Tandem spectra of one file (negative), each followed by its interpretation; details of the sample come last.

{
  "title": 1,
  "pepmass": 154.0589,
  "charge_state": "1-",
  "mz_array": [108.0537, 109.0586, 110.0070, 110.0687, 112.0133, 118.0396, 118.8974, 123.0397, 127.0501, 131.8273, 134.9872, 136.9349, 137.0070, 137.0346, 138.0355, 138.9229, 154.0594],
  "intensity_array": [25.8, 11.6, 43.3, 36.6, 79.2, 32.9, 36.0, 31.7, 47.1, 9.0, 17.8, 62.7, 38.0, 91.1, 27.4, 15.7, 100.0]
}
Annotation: Losses from the precursor: C3H6 to 112.0133, CO2 to 110.0687, CH2O2 to 108.0537. tR 8.2 min. CE 10.

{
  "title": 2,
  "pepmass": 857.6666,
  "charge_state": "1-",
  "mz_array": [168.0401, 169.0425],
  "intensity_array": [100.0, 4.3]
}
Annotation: Best ion formula, uncertain: C48H94N2O8P-. A better scan would help confirm this. tR 4.7 min. CE 66.

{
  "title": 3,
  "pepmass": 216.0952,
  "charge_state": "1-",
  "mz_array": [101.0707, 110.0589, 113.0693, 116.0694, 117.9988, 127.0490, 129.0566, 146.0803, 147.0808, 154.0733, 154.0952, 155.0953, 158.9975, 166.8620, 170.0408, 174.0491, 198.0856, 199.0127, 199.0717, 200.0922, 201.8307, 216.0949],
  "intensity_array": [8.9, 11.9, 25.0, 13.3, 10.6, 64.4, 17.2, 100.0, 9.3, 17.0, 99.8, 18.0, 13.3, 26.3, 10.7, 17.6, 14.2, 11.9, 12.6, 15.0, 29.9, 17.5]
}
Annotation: Losses from the precursor: H2O to 198.0856, C3H6 to 174.0491. Fragments with one fitting formula: 146.0803 C6H12NO3-, 101.0707 C4H9N2O-. tR 8.2 min. CE 15.

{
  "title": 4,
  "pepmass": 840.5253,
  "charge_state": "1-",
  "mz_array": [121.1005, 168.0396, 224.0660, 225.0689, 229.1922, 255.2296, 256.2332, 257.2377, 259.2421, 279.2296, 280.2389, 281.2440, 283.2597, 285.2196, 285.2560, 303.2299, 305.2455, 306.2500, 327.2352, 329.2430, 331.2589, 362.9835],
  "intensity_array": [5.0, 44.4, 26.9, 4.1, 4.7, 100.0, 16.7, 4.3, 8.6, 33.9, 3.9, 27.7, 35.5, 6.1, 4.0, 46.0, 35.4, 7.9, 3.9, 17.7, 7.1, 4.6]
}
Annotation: Fragments with one fitting formula: 168.0396 C6H6N3O3-, 121.1005 C9H13-. tR 2.2 min. CE 65.

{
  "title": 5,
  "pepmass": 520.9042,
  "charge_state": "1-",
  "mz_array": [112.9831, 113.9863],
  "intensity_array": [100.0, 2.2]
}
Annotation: Likely inorganic or metal-containing ion. A better scan would help confirm this. Confidence 0.78. tR 5.6 min. CE 39.

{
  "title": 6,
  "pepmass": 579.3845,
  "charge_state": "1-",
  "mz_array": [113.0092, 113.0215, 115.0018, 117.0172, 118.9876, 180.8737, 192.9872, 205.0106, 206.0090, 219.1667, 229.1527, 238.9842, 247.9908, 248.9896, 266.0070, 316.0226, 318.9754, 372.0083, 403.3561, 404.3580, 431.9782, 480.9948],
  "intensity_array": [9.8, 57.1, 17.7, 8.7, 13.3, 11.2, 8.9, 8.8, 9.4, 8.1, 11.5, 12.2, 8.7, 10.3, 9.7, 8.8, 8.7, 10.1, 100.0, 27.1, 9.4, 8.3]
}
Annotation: Ranked ion formulas (unconfirmed): C27H56N4O7P- (score 0.13, explains 80%). tR 5.4 min. CE 44.

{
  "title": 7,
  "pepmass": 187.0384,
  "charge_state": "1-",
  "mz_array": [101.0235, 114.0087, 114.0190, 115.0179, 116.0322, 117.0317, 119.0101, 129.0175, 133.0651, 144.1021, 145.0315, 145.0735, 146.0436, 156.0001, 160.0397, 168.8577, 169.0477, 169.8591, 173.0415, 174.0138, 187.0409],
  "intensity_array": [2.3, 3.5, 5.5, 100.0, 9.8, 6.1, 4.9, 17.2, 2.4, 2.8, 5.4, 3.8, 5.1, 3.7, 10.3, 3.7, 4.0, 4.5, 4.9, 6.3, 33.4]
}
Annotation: Ranked ion formulas (unconfirmed): C11H7O3- (score 0.25, explains 22%). tR 9.4 min. CE 12.5.

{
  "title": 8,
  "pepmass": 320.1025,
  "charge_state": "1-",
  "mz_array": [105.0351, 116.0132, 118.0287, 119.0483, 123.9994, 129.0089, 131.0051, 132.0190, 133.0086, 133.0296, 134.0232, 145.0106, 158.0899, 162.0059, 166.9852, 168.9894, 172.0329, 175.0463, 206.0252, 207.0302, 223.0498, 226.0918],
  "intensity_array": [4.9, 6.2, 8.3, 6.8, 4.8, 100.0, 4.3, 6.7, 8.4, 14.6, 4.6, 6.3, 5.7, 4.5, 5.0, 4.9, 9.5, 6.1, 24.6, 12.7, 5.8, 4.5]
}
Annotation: Ranked ion formulas (unconfirmed): C15H15FN3O4- (score 0.29, explains 69%). tR 7.7 min. CE 23.

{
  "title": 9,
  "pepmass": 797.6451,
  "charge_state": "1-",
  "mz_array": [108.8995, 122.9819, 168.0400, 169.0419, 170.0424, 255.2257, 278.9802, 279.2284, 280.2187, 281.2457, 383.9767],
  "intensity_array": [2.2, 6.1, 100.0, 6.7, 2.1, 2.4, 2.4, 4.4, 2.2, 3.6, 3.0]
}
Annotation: Best ion formula, uncertain: C46H90N2O6P-. This ion alone may not settle the call. tR 4.3 min. CE 61.

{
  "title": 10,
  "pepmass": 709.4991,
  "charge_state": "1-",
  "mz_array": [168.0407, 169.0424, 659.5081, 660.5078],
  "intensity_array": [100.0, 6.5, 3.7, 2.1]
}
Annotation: Ranked ion formulas (unconfirmed): C37H75ClN2O6P- (score 0.25, explains 85%). tR 2.0 min. CE 54.3.

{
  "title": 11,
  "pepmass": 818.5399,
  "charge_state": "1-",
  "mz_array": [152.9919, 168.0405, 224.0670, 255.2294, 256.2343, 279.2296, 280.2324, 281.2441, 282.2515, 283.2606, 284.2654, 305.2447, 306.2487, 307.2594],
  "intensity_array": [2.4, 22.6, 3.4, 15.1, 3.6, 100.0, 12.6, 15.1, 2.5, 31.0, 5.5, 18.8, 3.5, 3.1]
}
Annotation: Best ion formula, uncertain: C44H82ClNO8P-. Confidence 0.54. tR 2.5 min. CE 63.
Fragment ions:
- 168.0405 C8H8O4-•
- 255.2294 C16H31O2-
- 279.2296 C18H31O2-
- 283.2606 C18H35O2-
- 305.2447 C20H33O2-

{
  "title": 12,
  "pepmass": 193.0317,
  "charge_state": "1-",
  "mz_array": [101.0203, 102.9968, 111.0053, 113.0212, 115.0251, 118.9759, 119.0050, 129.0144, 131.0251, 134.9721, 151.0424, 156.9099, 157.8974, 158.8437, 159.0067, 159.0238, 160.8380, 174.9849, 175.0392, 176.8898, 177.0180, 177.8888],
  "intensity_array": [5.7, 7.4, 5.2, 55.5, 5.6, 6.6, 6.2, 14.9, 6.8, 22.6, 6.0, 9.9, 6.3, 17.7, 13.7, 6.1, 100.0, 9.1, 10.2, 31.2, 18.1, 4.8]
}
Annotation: Likely inorganic or metal-containing ion. Confidence 0.80. tR 9.5 min. CE 13.

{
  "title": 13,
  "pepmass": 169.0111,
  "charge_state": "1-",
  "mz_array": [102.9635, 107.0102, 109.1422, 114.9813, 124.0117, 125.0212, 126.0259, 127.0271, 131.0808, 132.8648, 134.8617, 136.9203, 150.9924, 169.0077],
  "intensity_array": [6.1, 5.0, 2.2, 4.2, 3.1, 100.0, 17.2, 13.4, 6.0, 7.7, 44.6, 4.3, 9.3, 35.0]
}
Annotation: Losses from the precursor: CO2 to 125.0212. tR 8.5 min. CE 11.

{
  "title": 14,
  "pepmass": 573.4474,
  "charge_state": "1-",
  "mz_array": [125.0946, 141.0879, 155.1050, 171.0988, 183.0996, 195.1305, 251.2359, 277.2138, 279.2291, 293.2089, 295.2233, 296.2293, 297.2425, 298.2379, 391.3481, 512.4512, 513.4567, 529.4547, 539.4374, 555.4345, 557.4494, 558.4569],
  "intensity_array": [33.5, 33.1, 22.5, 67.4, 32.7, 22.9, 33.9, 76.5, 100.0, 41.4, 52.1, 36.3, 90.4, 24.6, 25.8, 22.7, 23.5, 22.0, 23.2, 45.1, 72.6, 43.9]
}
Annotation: Best ion formula, uncertain: C36H61O5-. The call may need more than this one scan. Much of the strong signal is not assigned to this ion. tR 2.7 min. CE 43.

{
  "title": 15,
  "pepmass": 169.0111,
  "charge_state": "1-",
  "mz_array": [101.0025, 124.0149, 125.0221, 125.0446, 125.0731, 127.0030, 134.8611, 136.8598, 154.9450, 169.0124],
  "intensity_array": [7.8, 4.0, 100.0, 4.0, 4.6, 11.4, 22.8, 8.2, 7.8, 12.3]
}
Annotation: Losses from the precursor: CO2 to 125.0221. Fragments with one fitting formula: 127.0030 C5H3O4-. tR 7.5 min. CE 11.

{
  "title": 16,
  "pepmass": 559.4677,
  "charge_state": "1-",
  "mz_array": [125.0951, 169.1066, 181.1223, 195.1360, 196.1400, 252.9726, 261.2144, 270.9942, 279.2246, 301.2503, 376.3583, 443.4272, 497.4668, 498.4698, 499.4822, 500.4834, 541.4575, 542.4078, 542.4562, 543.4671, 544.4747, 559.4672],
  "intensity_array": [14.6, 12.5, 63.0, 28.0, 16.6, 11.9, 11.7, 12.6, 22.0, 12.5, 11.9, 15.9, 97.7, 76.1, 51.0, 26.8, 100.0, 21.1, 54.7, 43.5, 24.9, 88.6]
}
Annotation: Best ion formula, uncertain: C36H63O4-. tR 1.6 min. CE 42.

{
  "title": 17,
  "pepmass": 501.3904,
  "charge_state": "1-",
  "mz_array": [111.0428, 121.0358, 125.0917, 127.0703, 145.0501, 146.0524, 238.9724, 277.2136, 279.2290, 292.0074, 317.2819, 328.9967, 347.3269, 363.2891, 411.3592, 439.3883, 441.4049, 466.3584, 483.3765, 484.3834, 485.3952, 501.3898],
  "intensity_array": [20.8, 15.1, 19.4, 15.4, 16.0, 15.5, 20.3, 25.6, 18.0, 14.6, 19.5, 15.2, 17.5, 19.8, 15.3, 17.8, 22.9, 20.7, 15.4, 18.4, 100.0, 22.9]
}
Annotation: Best ion formula, uncertain: C32H53O4-. tR 1.8 min. CE 38.

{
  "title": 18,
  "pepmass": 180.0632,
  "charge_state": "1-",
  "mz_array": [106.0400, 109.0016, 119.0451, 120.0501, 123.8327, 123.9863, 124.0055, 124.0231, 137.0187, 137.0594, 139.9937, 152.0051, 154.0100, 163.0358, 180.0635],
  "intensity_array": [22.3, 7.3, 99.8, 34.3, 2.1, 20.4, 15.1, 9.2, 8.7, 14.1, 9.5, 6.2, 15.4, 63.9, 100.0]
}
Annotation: Losses from the precursor: NH3 to 163.0358. Fragments with one fitting formula: 106.0400 C5H4N3-. tR 6.6 min. CE 12.

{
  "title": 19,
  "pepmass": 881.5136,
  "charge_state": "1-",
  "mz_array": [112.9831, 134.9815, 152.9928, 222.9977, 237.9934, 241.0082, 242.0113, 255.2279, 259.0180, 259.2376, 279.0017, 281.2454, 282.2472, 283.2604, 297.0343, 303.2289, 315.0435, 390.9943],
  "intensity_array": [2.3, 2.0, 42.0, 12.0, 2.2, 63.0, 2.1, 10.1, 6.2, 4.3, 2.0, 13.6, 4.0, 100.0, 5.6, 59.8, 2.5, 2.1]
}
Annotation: Probably PI 36:3, C45H81O13P, as [M+Na-2H]-. This ion alone may not settle the call. Confidence 0.81. The spectrum may be mixed. tR 5.5 min. CE 68.
Fragment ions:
- 152.9928 CH7NaO5P-
- 222.9977 C4H9NaO7P-
- 241.0082 C4H11NaO8P-
- 283.2604 C18H35O2-

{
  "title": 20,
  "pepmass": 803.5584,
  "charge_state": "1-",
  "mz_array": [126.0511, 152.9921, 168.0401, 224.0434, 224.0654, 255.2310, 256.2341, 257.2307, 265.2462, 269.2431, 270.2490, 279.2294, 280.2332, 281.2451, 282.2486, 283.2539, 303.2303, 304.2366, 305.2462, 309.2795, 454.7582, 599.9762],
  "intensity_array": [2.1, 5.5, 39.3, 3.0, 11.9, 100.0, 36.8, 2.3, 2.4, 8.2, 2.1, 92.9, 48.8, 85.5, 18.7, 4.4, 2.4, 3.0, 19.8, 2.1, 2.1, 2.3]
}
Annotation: Probably PC 34:2, C42H80NO8P, as [M+HCOO]-. The selected precursor is its M+1 isotope peak. Confidence 0.90. tR 2.4 min. CE 62.

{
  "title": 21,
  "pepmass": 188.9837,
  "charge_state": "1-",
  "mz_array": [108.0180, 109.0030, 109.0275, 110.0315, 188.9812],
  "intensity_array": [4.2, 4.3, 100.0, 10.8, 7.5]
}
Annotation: Best ion formula, uncertain: C6H5O5S-. The call may need more than this one scan. Much of the strong signal is not assigned to this ion. tR 1.9 min. CE 13.

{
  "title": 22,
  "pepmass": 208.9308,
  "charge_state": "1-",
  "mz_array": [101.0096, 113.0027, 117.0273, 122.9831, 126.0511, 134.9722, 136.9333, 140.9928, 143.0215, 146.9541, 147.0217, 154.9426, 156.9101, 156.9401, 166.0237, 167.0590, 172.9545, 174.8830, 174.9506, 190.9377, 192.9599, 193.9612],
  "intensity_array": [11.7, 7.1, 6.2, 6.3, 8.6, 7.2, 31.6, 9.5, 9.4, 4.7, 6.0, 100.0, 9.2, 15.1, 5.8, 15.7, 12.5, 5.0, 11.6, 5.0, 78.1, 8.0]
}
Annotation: Losses from the precursor: HCl to 172.9545. tR 9.6 min. CE 14.

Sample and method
Organism: Homo sapiens
Instrument: Agilent 6550 QTOF
Preparation in this study: Chloroform-methanol (2:1) extraction split into aqueous and organic fractions, reconstituted in methanol-water with reserpine internal standard; HILIC and RPLC on Agilent 6550 Q-TOF, positive and negative ionization.
Sample metadata: clinical group: unexplained infertility; material: follicular fluid; method: HILIC negative mode; sample source: Follicular fluid; fertility status: UI
Title: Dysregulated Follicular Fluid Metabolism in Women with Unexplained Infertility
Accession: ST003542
